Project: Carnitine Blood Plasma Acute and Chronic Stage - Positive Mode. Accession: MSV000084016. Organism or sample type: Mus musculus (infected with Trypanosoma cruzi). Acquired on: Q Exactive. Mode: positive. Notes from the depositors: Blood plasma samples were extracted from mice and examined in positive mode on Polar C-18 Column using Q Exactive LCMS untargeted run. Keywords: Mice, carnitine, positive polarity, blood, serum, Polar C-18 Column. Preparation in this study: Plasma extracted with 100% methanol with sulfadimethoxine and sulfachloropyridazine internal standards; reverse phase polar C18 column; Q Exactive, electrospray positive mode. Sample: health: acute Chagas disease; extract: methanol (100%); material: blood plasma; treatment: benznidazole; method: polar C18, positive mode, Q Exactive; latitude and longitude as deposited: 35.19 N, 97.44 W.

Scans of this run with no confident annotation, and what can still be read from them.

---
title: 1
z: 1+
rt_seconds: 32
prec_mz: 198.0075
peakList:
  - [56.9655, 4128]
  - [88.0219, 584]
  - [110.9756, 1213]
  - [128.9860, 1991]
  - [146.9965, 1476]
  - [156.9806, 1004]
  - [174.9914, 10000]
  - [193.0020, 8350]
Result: Probably not a sample metabolite as such: calcium adduct ion, CaC6H8NO4+. Confidence 0.94.

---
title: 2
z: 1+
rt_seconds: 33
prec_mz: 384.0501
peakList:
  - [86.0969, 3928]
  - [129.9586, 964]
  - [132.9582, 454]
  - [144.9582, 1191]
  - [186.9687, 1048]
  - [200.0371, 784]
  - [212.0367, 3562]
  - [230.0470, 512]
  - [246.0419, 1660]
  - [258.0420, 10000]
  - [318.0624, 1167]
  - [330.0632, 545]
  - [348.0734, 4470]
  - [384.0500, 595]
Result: Probably not a sample metabolite as such: iron adduct ion, FeC13H18N3O7+. Confidence 0.51.

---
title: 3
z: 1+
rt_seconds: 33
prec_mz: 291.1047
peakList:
  - [84.0813, 889]
  - [115.0372, 820, "C3H8NaO3+"]
  - [159.0277, 10000, "C4H8NaO5+"]
  - [199.0579, 4009, "C7H12NaO5+ (C3H8O3 lost)"]
  - [291.1049, 3120, "precursor"]
Result: Tentative composition C10H20NaO8+. This ion alone may not settle the call. Confidence 0.53.

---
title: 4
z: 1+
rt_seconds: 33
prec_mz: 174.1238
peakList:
  - [57.0455, 339, "C2H5N2+"]
  - [71.0610, 1725, "C3H7N2+"]
  - [86.0605, 709, "C4H8NO+ (C3H8N2O lost)"]
  - [86.0968, 168, "C5H12N+ (C2H4N2O2 lost)"]
  - [87.0445, 2363, "C4H7O2+ (C3H9N3 lost)"]
  - [88.0874, 301, "C3H10N3+ (C4H6O2 lost)"]
  - [90.9037, 816]
  - [91.9041, 432]
  - [104.0709, 684, "C4H10NO2+ (C3H6N2 lost)"]
  - [114.0551, 134, "C5H8NO2+ (C2H8N2 lost)"]
  - [128.1070, 321]
  - [131.9299, 330]
  - [132.9319, 347]
  - [133.0078, 348]
  - [149.9403, 519]
  - [150.9420, 733]
  - [151.0181, 258]
  - [174.1238, 10000, "precursor"]
Result: C7H16N3O2+; most likely C7H15N3O2 as [M+H]+. No structure assigned. Confidence 0.84.
Possible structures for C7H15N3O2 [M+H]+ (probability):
- 0.16 4-[[amino(dimethylamino)methylidene]amino]butanoic acid, CN(C)C(N)=NCCCC(=O)O
- 0.14 CN=C(NC)NCCCC(=O)O (in silico)
- 0.70 other

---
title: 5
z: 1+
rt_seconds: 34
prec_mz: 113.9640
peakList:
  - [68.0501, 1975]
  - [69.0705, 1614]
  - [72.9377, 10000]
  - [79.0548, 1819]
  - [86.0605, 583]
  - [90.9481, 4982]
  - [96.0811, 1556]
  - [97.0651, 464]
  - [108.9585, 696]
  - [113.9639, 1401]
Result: Probably not a sample metabolite as such: iron adduct ion, FeC2H4NO+. Confidence 0.97.

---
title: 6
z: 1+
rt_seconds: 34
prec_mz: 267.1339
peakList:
  - [60.0452, 351, "C2H6NO+"]
  - [67.0549, 575, "C5H7+"]
  - [73.0291, 1085, "C3H5O2+"]
  - [84.0813, 5376, "C5H10N+"]
  - [85.0652, 623, "C5H9O+"]
  - [86.0969, 1594, "C5H12N+"]
  - [89.0603, 877, "C4H9O2+"]
  - [95.0859, 326, "C7H11+"]
  - [96.0447, 1638, "C5H6NO+"]
  - [126.0917, 536, "C7H12NO+"]
  - [130.0864, 1831, "C6H12NO2+"]
  - [133.0861, 526, "C6H13O3+"]
  - [172.0965, 348, "C8H14NO3+ (C5H5NO lost)"]
  - [181.0087, 1417]
  - [225.9945, 430]
  - [249.0343, 371]
  - [267.1335, 10000, "precursor"]
Result: C13H19N2O4+; most likely C13H19N2O4 as [M]+. No structure assigned. Confidence 0.87.
Possible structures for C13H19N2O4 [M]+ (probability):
- 0.23 CC(=O)NC(CCCC[n+]1cccc(O)c1)C(=O)O (in silico)
- 0.77 other

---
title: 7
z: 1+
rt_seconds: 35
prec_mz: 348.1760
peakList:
  - [69.0705, 809, "C5H9+"]
  - [84.0448, 1256, "C4H6NO+"]
  - [86.0969, 10000, "C5H12N+"]
  - [102.0554, 738, "C4H8NO2+"]
  - [106.0503, 1227, "C3H8NO3+"]
  - [212.0362, 449]
  - [215.1391, 2700, "C10H19N2O3+"]
  - [217.0817, 1501, "C8H13N2O5+"]
  - [235.0917, 519]
  - [243.1337, 3694, "C11H19N2O4+"]
  - [247.9142, 494]
  - [258.0419, 1042]
Result: [M+H]+ of C14H25N3O7; a weak lead is Ile-Glu-Ser, CCC(C)C(N)C(=O)NC(CCC(=O)O)C(=O)NC(CO)C(=O)O or something close to it. Confidence 0.57.
Possible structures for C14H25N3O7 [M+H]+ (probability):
- 0.57 Ile-Glu-Ser, CCC(C)C(N)C(=O)NC(CCC(=O)O)C(=O)NC(CO)C(=O)O
- 0.05 Leu-Glu-Ser, CC(C)CC(N)C(=O)NC(CCC(=O)O)C(=O)NC(CO)C(=O)O
- 0.38 other

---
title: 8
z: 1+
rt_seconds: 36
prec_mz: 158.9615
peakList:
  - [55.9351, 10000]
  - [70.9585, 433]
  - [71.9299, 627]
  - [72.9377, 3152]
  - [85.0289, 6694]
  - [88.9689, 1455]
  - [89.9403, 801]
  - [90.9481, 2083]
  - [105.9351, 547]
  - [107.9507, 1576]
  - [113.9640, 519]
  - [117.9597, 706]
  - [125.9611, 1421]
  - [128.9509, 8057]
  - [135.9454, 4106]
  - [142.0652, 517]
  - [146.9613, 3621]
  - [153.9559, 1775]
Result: Reads as inorganic or metal-containing ion. Confidence 0.80.

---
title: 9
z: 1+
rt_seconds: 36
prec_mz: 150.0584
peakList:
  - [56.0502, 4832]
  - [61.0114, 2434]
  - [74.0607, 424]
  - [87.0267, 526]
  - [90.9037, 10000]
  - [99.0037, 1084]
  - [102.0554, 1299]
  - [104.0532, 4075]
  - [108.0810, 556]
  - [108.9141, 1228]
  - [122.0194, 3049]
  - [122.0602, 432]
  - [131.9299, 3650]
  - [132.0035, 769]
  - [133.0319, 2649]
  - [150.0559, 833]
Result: Likely Methionine, CSCCC(N)C(=O)O (C5H11NO2S, [M+H]+).

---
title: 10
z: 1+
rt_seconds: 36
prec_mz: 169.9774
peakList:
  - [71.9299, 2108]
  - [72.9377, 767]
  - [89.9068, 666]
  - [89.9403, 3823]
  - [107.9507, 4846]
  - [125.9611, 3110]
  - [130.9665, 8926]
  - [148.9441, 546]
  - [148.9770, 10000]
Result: Reads as inorganic or metal-containing ion. Confidence 0.80.

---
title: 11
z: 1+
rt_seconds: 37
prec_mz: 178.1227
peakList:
  - [55.9351, 567]
  - [58.0659, 2932, "C3H8N+"]
  - [88.0220, 573]
  - [90.9481, 704]
  - [91.0547, 5024, "C7H7+ (C4H9NO lost)"]
  - [119.0493, 6875, "C8H7O+ (C3H9N lost)"]
  - [131.9744, 279]
  - [154.9422, 645]
  - [161.0794, 513]
  - [172.9523, 1602]
  - [178.1226, 10000, "precursor"]
Result: C11H16NO+; most likely C11H15NO as [M+H]+. No structure assigned. A better scan would help confirm this. Confidence 0.89.

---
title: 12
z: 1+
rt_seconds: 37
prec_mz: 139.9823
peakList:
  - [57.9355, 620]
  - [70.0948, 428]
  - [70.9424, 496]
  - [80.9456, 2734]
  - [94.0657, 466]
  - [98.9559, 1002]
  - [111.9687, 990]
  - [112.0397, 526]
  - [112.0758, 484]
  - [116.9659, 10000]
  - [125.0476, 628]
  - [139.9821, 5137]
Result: Reads as inorganic or metal-containing ion. Confidence 0.80.

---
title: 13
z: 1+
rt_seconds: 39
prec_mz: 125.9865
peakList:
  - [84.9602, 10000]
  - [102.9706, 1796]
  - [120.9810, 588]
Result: Probably not a sample metabolite as such: calcium adduct ion, CaC3H4NO2+. Confidence 0.65.

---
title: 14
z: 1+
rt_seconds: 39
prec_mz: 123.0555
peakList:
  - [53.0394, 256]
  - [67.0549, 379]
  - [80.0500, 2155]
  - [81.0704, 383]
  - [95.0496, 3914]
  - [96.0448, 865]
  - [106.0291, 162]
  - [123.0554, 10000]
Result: Ion formula C6H7N2O+; adduct and structure open.

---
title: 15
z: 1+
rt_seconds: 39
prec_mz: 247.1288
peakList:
  - [55.0550, 620, "C4H7+"]
  - [72.0814, 10000, "C4H10N+ valine immonium"]
  - [84.0449, 6489, "C4H6NO+"]
  - [118.0865, 6191, "C5H12NO2+ (*NC(C(=O)O)C(C)C)"]
  - [130.0500, 1294, "C5H8NO3+ (*C(=O)CCC(N)C(=O)O)"]
  - [156.1019, 530, "C8H14NO2+ (C2H5NO3 lost)"]
  - [184.0969, 1935, "C9H14NO3+ (CH5NO2 lost)"]
  - [230.1022, 1322, "C10H16NO5+ (NH3 lost)"]
  - [247.1287, 2734, "precursor"]
Result: Likely gamma-glutamylvaline, CC(C)C(NC(=O)CCC(N)C(=O)O)C(=O)O (C10H18N2O5, [M+H]+). Confidence 0.71.
Possible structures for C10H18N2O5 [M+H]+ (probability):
- 0.71 gamma-glutamylvaline, CC(C)C(NC(=O)CCC(N)C(=O)O)C(=O)O
- 0.04 2-amino-5-[[(1S)-1-carboxybutyl]amino]-5-oxopentanoic acid, CCCC(NC(=O)CCC(N)C(=O)O)C(=O)O
- 0.25 other

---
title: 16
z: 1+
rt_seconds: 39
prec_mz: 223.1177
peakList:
  - [73.0290, 10000, "C3H5O2+"]
  - [89.0602, 4097, "C4H9O2+ (*CCOCCO)"]
  - [109.9033, 677]
  - [133.0862, 1025, "C6H13O3+ (*CCOCCOCCO)"]
  - [168.9396, 1207]
  - [176.9806, 6577]
  - [194.9916, 1005]
  - [195.1223, 950]
  - [199.9967, 5186]
Result: Likely 2-[2-[2-(2-hydroxyethoxy)ethoxy]ethoxy]ethyl formate, O=COCCOCCOCCOCCO (C9H18O6, [M+H]+). Confidence 0.71.
Possible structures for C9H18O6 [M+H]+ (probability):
- 0.71 2-[2-[2-(2-hydroxyethoxy)ethoxy]ethoxy]ethyl formate, O=COCCOCCOCCOCCO
- 0.29 other

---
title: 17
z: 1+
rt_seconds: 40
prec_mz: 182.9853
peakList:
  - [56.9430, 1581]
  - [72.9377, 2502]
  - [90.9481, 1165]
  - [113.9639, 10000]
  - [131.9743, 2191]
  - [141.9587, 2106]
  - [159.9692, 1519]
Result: Reads as inorganic or metal-containing ion. Confidence 0.80.

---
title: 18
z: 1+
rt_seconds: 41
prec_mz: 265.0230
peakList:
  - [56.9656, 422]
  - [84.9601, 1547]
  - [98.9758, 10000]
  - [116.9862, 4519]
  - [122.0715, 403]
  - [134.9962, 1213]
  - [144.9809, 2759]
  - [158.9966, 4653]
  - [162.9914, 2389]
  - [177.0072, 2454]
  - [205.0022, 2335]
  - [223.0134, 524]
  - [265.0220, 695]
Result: Probably not a sample metabolite as such: calcium adduct ion, CaC7H13O8+. Confidence 0.92.

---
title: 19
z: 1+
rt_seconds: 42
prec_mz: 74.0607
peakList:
  - [56.0502, 5850, "C3H6N+ (H2O lost)"]
  - [57.0343, 2123, "C3H5O+ (NH3 lost)"]
  - [74.0606, 10000, "precursor"]
Result: Tentative composition C3H8NO+. Confidence 0.89.
Possible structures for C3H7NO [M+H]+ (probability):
- 0.15 2-aminoprop-2-en-1-ol, C=C(N)CO
- 0.11 N-Methylacetamide, CNC(C)=O
- 0.09 Propanamide, CCC(N)=O
- 0.08 3-aminoprop-2-en-1-ol, NC=CCO
- 0.07 Aminoacetone, CC(=O)CN
- 0.50 other

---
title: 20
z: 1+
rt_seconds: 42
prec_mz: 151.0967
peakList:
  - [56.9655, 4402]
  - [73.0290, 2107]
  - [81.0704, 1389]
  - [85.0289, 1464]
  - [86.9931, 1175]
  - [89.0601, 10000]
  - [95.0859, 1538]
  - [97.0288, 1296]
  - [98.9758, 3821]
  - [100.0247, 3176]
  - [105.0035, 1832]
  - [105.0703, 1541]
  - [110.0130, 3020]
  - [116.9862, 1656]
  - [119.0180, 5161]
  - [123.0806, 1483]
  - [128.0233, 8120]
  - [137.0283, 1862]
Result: Likely Triethylene glycol, OCCOCCOCCO (C6H14O4, [M+H]+). Much of the strong signal is not assigned to this ion.

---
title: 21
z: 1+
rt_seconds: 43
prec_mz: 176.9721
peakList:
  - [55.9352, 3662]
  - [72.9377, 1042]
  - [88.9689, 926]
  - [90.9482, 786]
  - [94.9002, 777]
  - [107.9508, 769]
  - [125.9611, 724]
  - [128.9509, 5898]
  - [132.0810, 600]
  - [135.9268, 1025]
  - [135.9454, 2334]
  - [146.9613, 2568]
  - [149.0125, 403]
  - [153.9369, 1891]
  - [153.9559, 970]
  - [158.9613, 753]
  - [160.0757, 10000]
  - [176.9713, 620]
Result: Probably not a sample metabolite as such: iron adduct ion, FeC3H7NO4+. Confidence 0.94.

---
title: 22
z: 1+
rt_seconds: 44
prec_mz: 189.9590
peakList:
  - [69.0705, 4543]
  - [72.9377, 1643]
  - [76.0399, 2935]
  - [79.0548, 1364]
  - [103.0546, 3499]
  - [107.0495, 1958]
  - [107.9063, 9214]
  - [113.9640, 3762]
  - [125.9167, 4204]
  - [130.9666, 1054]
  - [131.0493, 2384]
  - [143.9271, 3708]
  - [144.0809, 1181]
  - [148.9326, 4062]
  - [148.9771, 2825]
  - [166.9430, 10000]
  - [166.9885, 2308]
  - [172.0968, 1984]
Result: Reads as inorganic or metal-containing ion. Confidence 0.80.

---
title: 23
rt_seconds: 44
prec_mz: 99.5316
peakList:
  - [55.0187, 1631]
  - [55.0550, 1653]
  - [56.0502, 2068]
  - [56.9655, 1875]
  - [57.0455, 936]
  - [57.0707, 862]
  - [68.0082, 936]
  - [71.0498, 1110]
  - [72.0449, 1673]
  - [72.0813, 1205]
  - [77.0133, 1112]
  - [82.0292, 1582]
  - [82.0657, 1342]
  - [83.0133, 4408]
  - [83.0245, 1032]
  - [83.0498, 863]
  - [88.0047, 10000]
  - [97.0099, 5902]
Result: No confident match or formula.

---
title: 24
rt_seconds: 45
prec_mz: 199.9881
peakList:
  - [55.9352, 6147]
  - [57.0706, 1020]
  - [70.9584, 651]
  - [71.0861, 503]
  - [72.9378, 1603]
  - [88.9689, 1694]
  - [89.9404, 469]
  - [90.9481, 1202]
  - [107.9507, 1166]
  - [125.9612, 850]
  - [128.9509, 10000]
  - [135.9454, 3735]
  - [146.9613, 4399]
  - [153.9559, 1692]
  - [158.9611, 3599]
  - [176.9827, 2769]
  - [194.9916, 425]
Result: Reads as inorganic or metal-containing ion. Confidence 0.80.

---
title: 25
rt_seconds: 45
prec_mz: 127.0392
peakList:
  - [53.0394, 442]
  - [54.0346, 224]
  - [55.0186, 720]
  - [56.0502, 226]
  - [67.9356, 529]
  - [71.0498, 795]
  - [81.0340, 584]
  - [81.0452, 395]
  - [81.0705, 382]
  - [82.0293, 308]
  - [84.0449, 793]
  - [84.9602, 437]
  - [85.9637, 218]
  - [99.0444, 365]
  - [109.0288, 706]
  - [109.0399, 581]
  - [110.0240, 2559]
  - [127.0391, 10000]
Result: Ion formula C6H7O3+; adduct and structure open.
